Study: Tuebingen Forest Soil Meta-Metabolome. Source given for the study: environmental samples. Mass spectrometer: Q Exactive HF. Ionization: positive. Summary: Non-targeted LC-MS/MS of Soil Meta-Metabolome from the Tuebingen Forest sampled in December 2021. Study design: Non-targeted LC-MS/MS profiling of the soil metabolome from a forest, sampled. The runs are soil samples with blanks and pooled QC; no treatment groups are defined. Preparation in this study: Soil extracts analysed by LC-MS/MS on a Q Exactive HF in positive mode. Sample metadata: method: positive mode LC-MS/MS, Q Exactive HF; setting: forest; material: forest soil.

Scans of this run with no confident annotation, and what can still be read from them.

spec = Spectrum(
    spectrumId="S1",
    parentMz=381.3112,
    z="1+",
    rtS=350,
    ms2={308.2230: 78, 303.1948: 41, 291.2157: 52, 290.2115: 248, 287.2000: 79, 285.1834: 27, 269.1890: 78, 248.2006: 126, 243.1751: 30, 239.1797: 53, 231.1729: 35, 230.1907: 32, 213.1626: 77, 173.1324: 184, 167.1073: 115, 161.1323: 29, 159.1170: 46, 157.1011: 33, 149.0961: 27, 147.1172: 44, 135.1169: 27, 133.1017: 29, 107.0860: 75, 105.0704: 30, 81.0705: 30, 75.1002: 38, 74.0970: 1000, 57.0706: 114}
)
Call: Best ion formula, uncertain: C22H41N2O3+.
Structure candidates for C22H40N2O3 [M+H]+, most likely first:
CC(=O)NC(C)C(=O)C1CCCC(CCCCC(=O)NCC(C)C)CC1C 14%
CC12CCC(O)CC1CCC1C2CCC2(C)C(CNOCCN)CCC12O 7%
other 79%
Peak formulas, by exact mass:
m/z 57.0706 C4H9+
m/z 74.0970 C4H12N+
m/z 107.0860 C8H11+
m/z 147.1172 C11H15+
m/z 159.1170 C12H15+
m/z 167.1073 C10H15O2+
m/z 173.1324 C13H17+
m/z 248.2006 C16H26NO+
m/z 308.2230 C18H30NO3+ loss of C4H11N

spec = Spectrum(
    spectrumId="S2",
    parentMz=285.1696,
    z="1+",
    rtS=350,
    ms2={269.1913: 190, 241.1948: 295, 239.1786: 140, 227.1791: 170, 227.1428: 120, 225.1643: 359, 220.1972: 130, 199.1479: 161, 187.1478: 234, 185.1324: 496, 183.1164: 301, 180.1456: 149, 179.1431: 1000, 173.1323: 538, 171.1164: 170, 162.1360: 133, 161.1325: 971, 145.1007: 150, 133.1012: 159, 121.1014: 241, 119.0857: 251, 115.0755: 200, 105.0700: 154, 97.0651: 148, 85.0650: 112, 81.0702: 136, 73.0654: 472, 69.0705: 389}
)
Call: C15H25O5+; most likely C15H24O5 as [M+H]+. No structure assigned.
Structure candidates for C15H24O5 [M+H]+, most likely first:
Dihydroartemisinin, CC1CCC2C(C)C(O)OC3OC4(C)CCC1C32OO4 27%
other 73%
Peak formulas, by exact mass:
m/z 69.0705 C5H9+
m/z 73.0654 C4H9O+
m/z 81.0702 C6H9+
m/z 85.0650 C5H9O+
m/z 97.0651 C6H9O+
m/z 105.0700 C8H9+
m/z 115.0755 C6H11O2+
m/z 119.0857 C9H11+
m/z 145.1007 C11H13+
m/z 161.1325 C12H17+
m/z 171.1164 C13H15+
m/z 173.1323 C13H17+
m/z 179.1431 C12H19O+
m/z 183.1164 C14H15+
m/z 185.1324 C14H17+
m/z 187.1478 C14H19+ loss of CH6O5

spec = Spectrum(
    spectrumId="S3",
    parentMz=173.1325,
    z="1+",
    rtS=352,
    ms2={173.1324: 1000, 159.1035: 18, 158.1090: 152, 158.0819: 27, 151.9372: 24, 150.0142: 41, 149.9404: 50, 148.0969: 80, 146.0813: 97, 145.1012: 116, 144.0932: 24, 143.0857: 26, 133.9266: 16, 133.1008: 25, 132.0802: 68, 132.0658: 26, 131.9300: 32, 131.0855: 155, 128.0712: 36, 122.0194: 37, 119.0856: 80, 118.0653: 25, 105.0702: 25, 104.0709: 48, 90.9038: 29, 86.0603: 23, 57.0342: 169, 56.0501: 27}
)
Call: The ion is C13H17+.

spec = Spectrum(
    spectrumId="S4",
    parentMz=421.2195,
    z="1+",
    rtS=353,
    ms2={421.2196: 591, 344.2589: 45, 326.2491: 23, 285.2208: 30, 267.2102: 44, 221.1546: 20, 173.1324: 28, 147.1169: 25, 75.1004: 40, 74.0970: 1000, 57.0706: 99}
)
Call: Best ion formula, uncertain: C21H34NaO7+. Another ion of the same compound would help confirm this. Much of the strong signal is not assigned to this ion.

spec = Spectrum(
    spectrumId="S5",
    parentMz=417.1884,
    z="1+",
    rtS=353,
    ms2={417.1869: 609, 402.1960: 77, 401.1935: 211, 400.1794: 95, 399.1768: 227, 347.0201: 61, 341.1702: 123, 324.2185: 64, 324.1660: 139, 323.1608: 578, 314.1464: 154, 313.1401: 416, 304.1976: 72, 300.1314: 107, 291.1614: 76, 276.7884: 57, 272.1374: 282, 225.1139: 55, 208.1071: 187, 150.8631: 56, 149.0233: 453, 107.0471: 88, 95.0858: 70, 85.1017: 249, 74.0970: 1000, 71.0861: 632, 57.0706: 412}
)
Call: Best ion formula, uncertain: C21H30NaO7+. Another ion of the same compound would help confirm this.

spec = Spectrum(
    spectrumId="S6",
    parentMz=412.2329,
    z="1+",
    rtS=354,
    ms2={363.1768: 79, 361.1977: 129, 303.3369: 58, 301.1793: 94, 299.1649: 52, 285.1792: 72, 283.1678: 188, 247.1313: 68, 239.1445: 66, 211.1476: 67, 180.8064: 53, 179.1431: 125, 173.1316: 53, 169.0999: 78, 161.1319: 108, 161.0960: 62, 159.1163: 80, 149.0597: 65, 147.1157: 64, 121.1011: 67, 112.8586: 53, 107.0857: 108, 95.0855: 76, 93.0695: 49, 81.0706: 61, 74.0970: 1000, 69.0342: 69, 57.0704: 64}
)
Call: Best ion formula, uncertain: C21H34NO7+.
Peak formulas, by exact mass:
m/z 57.0704 C4H9+
m/z 69.0342 C4H5O+
m/z 81.0706 C6H9+
m/z 93.0695 C7H9+
m/z 95.0855 C7H11+
m/z 107.0857 C8H11+
m/z 149.0597 C9H9O2+
m/z 159.1163 C12H15+
m/z 161.0960 C11H13O+
m/z 161.1319 C12H17+
m/z 179.1431 C12H19O+
m/z 299.1649 C19H23O3+

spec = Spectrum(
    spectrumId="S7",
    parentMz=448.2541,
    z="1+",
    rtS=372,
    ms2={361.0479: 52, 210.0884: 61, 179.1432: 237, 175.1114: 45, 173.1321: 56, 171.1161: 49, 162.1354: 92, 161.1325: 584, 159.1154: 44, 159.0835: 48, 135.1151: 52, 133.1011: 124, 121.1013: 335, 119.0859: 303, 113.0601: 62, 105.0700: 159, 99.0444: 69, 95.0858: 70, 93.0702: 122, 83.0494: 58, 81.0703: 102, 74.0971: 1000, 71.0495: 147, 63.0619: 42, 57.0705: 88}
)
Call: Best ion formula, uncertain: C21H38NO9+.
Peak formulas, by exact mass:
m/z 57.0705 C4H9+
m/z 71.0495 C4H7O+
m/z 81.0703 C6H9+
m/z 83.0494 C5H7O+
m/z 93.0702 C7H9+
m/z 95.0858 C7H11+
m/z 99.0444 C5H7O2+
m/z 105.0700 C8H9+
m/z 113.0601 C6H9O2+
m/z 119.0859 C9H11+
m/z 161.1325 C12H17+
m/z 173.1321 C13H17+
m/z 175.1114 C12H15O+
m/z 179.1432 C12H19O+

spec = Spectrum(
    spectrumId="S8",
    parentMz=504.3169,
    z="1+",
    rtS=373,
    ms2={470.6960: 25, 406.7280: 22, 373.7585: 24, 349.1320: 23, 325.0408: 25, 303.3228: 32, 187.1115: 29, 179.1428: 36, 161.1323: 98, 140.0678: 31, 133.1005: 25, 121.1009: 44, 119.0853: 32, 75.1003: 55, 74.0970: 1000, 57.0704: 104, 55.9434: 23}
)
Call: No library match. No confident formula. Fragments with one fitting formula: 74.0970 C4H12N+, 57.0704 C4H9+.

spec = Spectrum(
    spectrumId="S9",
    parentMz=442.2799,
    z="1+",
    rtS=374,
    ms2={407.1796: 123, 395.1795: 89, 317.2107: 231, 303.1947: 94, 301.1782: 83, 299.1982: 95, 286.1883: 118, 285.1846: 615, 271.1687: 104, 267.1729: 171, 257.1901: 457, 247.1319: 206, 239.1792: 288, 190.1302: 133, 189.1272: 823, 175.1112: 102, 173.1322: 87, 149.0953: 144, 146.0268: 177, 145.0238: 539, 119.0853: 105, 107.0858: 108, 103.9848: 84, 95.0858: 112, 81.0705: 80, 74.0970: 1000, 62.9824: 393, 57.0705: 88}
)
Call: Best ion formula, uncertain: C23H40NO7+.

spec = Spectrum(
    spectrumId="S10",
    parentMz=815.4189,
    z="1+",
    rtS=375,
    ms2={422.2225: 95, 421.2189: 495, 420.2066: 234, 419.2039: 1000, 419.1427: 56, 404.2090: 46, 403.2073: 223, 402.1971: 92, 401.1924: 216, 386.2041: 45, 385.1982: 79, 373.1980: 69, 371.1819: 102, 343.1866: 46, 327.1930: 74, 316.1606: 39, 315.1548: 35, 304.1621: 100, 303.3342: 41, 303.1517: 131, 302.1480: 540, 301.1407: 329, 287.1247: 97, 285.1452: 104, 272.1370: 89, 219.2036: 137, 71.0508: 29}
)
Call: Best ion formula, uncertain: C42H64NaO14+.

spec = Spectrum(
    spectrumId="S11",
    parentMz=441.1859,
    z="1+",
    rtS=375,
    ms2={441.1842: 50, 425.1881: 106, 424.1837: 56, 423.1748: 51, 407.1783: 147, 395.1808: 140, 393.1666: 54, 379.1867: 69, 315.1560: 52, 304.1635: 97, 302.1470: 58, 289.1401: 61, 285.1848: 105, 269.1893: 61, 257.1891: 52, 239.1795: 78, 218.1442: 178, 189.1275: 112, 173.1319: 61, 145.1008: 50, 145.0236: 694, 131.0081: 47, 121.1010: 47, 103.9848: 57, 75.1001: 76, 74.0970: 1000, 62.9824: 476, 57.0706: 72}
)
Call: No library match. No confident formula. Neutral losses: CH2O2 to 395.1808. Fragments with one fitting formula: 74.0970 C4H12N+.

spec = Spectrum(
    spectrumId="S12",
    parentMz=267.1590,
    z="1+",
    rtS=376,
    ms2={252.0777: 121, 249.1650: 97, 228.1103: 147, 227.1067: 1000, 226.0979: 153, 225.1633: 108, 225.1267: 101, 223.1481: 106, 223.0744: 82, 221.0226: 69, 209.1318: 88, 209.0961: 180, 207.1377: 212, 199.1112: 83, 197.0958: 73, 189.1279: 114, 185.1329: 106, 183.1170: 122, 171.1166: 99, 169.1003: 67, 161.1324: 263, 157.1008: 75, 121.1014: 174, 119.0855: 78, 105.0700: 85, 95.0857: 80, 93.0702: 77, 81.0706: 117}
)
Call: The ion is C15H23O4+. Much of the strong signal is not assigned to this ion.

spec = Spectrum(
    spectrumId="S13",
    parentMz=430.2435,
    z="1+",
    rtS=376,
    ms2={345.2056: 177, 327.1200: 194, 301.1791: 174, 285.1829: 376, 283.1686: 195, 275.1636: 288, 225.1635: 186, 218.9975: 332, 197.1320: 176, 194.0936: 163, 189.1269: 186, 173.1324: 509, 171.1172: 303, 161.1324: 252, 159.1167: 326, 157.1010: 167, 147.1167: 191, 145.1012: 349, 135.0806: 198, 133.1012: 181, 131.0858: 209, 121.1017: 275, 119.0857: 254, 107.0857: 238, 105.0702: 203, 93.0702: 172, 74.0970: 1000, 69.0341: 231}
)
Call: Best ion formula, uncertain: C21H36NO8+.
Peak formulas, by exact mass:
m/z 69.0341 C4H5O+
m/z 74.0970 C4H12N+
m/z 93.0702 C7H9+
m/z 105.0702 C8H9+
m/z 107.0857 C8H11+
m/z 119.0857 C9H11+
m/z 131.0858 C10H11+
m/z 135.0806 C9H11O+
m/z 145.1012 C11H13+
m/z 147.1167 C11H15+
m/z 157.1010 C12H13+
m/z 159.1167 C12H15+
m/z 161.1324 C12H17+
m/z 171.1172 C13H15+
m/z 173.1324 C13H17+
m/z 189.1269 C13H17O+
m/z 194.0936 C11H14O3+•
m/z 197.1320 C15H17+
m/z 225.1635 C17H21+

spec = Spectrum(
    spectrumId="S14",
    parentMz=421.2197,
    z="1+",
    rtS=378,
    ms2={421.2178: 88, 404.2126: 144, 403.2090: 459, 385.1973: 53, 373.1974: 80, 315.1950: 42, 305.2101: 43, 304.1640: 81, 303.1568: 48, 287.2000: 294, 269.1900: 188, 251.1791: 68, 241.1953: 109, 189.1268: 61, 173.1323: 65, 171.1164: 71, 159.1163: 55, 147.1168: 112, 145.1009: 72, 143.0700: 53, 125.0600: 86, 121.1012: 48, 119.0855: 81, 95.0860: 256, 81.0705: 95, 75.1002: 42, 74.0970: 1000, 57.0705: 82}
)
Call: Best ion formula, uncertain: C21H34NaO7+. Another ion of the same compound would help confirm this.

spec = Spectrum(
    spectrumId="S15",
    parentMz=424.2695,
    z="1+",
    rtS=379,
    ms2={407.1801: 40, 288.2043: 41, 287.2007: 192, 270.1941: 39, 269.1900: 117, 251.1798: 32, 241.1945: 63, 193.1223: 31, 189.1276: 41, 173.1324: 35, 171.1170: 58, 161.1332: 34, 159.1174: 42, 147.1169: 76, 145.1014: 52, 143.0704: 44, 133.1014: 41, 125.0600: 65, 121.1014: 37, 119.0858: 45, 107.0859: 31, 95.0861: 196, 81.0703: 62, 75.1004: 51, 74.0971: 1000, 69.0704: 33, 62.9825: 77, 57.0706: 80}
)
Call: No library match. No confident formula. Fragments with one fitting formula: 171.1170 C13H15+, 147.1169 C11H15+, 145.1014 C11H13+, 125.0600 C7H9O2+, 95.0861 C7H11+, 81.0703 C6H9+.
